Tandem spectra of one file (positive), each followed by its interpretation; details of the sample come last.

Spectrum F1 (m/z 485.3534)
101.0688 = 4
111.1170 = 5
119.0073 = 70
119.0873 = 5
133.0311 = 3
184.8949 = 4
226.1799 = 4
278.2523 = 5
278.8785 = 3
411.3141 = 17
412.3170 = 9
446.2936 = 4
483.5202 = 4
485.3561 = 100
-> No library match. Formula: undetermined. By mass alone: 111.1170 C8H15+, 101.0688 C4H9N2O+. Eluted at 10.2 min.

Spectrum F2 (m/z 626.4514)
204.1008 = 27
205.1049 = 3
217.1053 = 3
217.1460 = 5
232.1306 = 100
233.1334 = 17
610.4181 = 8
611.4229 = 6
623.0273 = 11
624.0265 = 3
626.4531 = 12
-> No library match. Tentative formulas, best first: C35H65NO6P+ (79% of fragment height). Eluted at 10.8 min.

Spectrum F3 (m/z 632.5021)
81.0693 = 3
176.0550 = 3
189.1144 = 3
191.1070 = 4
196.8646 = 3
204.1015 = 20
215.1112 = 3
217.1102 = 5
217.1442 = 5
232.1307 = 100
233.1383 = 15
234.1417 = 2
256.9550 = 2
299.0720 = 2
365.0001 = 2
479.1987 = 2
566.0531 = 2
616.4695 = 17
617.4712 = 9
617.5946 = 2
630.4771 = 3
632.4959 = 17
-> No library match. Tentative formulas, best first: C35H71NO6P+ (82% of fragment height). Eluted at 12.0 min.

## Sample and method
Source: Mus musculus
Mass spectrometer: impact
Material: caecum tissue
Method: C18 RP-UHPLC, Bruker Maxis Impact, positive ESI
Health: healthy
Extract: methanol-water (1:1)
Dataset: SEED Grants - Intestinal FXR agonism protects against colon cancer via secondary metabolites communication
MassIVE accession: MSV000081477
